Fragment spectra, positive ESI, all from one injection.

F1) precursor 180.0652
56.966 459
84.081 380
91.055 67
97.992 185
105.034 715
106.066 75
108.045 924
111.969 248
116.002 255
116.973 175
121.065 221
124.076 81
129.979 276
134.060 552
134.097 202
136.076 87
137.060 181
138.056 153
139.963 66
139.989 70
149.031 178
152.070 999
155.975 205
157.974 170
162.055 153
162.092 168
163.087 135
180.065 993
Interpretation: Ion C9H10NO3+, likely [M+H]+ of C9H9NO3; structure open. The spectrum may be mixed. Observed at 6.1 min. CE 30.
Structure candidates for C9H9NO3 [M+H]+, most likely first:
Hippuric acid, O=C(O)CNC(=O)c1ccccc1 (0.10)
CC1C(=O)OCc2ccc(C=O)n21 (0.10)
N-(3,4-dihydroxyphenyl)prop-2-enamide, C=CC(=O)Nc1ccc(O)c(O)c1 (0.04)
other (0.76)

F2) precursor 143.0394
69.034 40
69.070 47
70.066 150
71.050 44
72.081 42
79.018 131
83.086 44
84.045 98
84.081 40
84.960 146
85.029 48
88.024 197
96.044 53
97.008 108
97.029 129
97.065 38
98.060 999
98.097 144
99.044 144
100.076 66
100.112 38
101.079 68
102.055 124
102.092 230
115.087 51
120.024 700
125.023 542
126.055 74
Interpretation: By mass alone: 98.060 C5H8NO+, 96.044 C5H6NO+, 84.045 C4H6NO+, 70.066 C4H8N+. The spectrum may be mixed. Observed at 6.1 min. CE 30.

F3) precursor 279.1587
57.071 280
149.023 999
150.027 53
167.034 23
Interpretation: [M+H]+ of C16H22O4; a weak lead is Dibutyl phthalate, CCCCOC(=O)c1ccccc1C(=O)OCCCC or something close to it. Observed at 6.1 min. CE 30.
Structure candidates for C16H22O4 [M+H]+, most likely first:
Dibutyl phthalate, CCCCOC(=O)c1ccccc1C(=O)OCCCC (0.55)
Diisobutyl phthalate, CC(C)COC(=O)c1ccccc1C(=O)OCC(C)C (0.11)
other (0.34)

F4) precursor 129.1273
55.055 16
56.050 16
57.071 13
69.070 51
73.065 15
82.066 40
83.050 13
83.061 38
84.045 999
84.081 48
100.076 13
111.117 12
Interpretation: Ion formula probably C8H17O+. This ion alone may not settle the call. Much of the strong signal is not assigned to this ion. The spectrum may be mixed. Observed at 6.0 min. CE 30.

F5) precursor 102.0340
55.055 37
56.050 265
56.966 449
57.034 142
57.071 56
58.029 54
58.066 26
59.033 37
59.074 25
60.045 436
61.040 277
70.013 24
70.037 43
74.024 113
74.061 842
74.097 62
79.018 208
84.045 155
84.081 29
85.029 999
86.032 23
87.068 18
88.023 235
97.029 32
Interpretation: Unknown. The spectrum may be mixed. Observed at 6.1 min. CE 30.

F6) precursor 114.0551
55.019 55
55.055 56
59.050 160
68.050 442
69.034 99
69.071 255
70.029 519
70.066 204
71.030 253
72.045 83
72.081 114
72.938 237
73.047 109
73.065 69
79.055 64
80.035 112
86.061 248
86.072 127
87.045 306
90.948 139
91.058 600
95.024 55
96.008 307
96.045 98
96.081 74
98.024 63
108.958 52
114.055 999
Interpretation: Fragments: 87.045 C4H7O2+, 86.061 C4H8NO+, 70.066 C4H8N+, 70.029 C3H4NO+, 68.050 C4H6N+, 59.050 C3H7O+. Ion C5H8NO2+, likely [M+H]+ of C5H7NO2; structure open. The spectrum may be mixed. Observed at 6.0 min. CE 30.

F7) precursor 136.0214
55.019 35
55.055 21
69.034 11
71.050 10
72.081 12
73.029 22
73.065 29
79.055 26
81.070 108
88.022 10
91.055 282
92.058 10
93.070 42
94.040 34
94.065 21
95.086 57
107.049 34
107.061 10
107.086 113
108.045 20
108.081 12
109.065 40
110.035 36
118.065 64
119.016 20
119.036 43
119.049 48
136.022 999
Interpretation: Ion formula probably C7H6NS+. This spectrum alone may not be enough to confirm it. The spectrum may be mixed. Observed at 6.0 min. CE 30.

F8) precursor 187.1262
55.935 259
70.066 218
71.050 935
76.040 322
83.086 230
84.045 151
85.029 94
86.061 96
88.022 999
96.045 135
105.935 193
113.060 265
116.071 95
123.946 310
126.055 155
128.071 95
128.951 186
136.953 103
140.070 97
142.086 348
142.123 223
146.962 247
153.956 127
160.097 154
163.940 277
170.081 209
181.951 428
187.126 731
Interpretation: Ion formula probably C9H19N2S+. This spectrum alone may not be enough to confirm it. Much of the strong signal is not assigned to this ion. The spectrum may be mixed. Observed at 6.1 min. CE 30.

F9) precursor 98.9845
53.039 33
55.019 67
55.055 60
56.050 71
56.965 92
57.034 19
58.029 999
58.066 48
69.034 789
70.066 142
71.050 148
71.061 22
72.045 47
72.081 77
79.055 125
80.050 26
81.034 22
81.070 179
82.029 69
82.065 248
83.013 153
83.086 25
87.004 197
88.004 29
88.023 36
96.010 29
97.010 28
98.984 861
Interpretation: No confident match or formula. The spectrum may be mixed. Observed at 6.0 min. CE 30.

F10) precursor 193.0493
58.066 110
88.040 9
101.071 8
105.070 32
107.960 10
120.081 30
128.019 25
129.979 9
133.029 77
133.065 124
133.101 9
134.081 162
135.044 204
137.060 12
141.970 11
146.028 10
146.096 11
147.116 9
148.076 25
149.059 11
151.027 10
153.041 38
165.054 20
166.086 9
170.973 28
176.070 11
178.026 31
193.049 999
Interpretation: Losses from the precursor: C2H4O2 to 133.029. By mass alone: 105.070 C8H9+. Observed at 6.1 min. CE 30.

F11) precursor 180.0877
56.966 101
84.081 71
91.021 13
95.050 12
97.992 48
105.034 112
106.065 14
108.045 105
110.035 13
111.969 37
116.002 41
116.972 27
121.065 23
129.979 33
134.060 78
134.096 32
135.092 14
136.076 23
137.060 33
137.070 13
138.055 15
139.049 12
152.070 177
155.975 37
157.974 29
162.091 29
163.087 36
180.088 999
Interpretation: Ion formula probably C7H10N5O+. This spectrum alone may not be enough to confirm it. Observed at 6.0 min. CE 30.

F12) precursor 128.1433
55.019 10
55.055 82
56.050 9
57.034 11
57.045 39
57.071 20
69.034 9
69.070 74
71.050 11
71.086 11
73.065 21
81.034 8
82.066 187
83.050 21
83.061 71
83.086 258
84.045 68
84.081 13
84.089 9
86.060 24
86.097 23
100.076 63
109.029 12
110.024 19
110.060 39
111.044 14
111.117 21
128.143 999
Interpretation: The ion is C8H18N+. Observed at 6.1 min. CE 30.

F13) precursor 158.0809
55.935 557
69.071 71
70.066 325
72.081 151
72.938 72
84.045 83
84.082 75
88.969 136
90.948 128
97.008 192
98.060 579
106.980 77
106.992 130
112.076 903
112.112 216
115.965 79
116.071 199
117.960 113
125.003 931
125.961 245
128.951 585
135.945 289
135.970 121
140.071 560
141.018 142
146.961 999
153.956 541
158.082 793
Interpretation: Main product ions: 140.071 C7H10NO2+, 112.076 C6H10NO+, 98.060 C5H8NO+, 70.066 C4H8N+. The ion is C7H12NO3+. The spectrum may be mixed. Observed at 6.0 min. CE 30.

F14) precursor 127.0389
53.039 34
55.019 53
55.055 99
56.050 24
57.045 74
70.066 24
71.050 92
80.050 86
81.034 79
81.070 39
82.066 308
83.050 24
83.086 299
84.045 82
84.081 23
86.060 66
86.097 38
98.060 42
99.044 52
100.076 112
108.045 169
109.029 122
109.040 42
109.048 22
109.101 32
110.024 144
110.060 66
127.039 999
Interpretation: Losses from the precursor: H2O to 109.029, CO to 99.044, CH2O2 to 81.034, C2H2O3 to 53.039. By mass alone: 109.029 C6H5O2+, 99.044 C5H7O2+, 83.050 C5H7O+, 81.034 C5H5O+, 71.050 C4H7O+. Observed at 6.1 min. CE 30.

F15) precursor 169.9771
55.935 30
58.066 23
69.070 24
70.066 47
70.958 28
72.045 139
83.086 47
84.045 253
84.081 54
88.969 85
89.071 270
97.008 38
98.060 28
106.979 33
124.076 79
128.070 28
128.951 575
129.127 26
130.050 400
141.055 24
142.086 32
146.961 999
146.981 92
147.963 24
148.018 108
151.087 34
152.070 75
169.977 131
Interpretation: Probably not a sample metabolite as such: iron adduct ion, FeC4H6N2O2+. Observed at 6.1 min. CE 30.

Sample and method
Source: Mus musculus
Instrument: Thermo Q Exactive Orbitrap
This injection: time: day 21 after surgery; strain: C57BL/6; treatment: unilateral ischemia-reperfusion (UIR); method: positive mode; material: kidney; fg-4592(10 mg/kg): 10
Title: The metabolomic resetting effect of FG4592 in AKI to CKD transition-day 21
